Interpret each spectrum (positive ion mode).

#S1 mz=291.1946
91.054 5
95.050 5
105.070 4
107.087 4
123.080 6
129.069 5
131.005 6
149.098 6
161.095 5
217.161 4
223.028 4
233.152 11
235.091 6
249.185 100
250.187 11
Mass differences fit C2H2O to 249.185. Ranked ion formulas (unconfirmed): C18H27O3+ (43% of fragment height). Under C18H27O3+: fragments: 249.185 C16H25O2+, 129.069 C10H9+, 123.080 C8H11O+, 105.070 C8H9+, 95.050 C6H7O+, 91.054 C7H7+. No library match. Retention time: 6.2 min.

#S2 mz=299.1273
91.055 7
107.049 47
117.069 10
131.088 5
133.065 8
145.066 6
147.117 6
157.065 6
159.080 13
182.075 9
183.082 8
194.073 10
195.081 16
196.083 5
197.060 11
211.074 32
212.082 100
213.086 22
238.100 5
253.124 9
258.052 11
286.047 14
Tentative composition C18H19O4+. This scan alone may not settle the call. Retention time: 4.7 min.

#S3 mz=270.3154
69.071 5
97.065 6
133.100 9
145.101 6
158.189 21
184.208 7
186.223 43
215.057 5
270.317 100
Ion formula C18H40N+; adduct and structure open. Retention time: 6.2 min.

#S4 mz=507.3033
95.086 5 C7H11+
152.030 10
187.151 7
195.070 6
209.078 5
227.064 24 C7H12N2NaO5+
277.184 6 C20H23N+•
302.247 17 C18H33NNaO+
303.250 6
321.240 6
419.230 11
432.273 17 C23H39NNaO5+
433.275 8
435.210 6 C20H32N2NaO7+
451.289 7
505.325 11
507.304 100 C25H44N2NaO7+ (precursor)
Likely formula C25H44N2O7 ([M+Na]+, ion C25H44N2NaO7+). Likely class: Carboxylic acids and derivatives. This scan alone may not settle the call. Retention time: 6.1 min.
Candidates for C25H44N2O7 [M+Na]+, with the chance of each: 0.39 O=CCCCCCCCCCCCCCCCCC(=O)NC(CCC(=O)NCC(=O)O)C(=O)O | 0.61 not listed

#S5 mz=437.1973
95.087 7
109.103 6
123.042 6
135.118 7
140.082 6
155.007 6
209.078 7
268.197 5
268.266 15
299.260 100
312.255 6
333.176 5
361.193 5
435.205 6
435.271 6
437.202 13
Fragments with one fitting formula: 140.082 C6H10N3O+, 135.118 C10H15+, 95.087 C7H11+. Formula: undetermined. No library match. Retention time: 6.1 min.

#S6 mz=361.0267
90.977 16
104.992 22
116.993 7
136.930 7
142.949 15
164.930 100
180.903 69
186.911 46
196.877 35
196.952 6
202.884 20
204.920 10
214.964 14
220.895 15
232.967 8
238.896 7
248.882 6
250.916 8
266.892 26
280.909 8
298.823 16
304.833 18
Reads as inorganic or metal-containing ion. Retention time: 0.2 min.

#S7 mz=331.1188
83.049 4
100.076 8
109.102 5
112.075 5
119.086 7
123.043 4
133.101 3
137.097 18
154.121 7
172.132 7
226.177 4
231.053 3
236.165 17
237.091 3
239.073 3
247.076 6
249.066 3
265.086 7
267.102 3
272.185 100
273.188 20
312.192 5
Fragments with one fitting formula: 137.097 C9H13O+, 119.086 C9H11+, 100.076 C5H10NO+. Formula: undetermined. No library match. Retention time: 3.1 min.

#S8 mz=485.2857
95.085 6 C7H11+
98.986 10
109.105 3
123.042 4
155.010 16 C3H8O5P+
165.088 3
173.022 11 C3H10O6P+
179.107 3
181.083 3
237.113 3
239.235 4
275.259 3
283.109 3
295.150 3
311.253 5
313.274 100 C19H37O3+
314.278 27
345.234 3
401.171 4
419.180 5
437.187 2
483.309 6
Tentatively the lipid LPG 16:0 (C22H45O9P, [M+H]+). This scan alone may not settle the call. Retention time: 6.8 min.

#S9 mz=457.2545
95.082 7
105.070 5 C8H9+
109.101 5 C8H13+
123.040 8
147.116 4
155.011 10 C3H8O5P+
159.120 7
173.021 5 C3H10O6P+
177.092 4 C11H13O2+
177.163 5
179.071 5 C10H11O3+
187.147 8
209.080 6
247.221 4
285.243 100 C17H33O3+
286.245 16
295.153 5
299.193 5
317.201 4
323.154 6
377.156 4
457.254 5 C20H42O9P+ (precursor)
Tentatively the lipid LPG 14:0 (C20H41O9P, [M+H]+). Retention time: 6.0 min.

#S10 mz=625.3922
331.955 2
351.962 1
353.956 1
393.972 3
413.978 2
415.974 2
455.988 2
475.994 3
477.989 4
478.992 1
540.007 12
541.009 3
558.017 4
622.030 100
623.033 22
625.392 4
Tentative composition C34H57O10+. This spectrum alone may not be enough to confirm it. Some main peaks are unassigned, so the spectrum may be mixed. Retention time: 6.7 min.

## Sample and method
Sample origin: Rhinoceros unicornis
Mass spectrometer: maXis
Study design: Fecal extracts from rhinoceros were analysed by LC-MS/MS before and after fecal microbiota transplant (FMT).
Extract: methanol
Method: maXis C18 UHPLC positive
Material: feces
Data set: SD Zoo - Rhino FMT - Maxis
Accession: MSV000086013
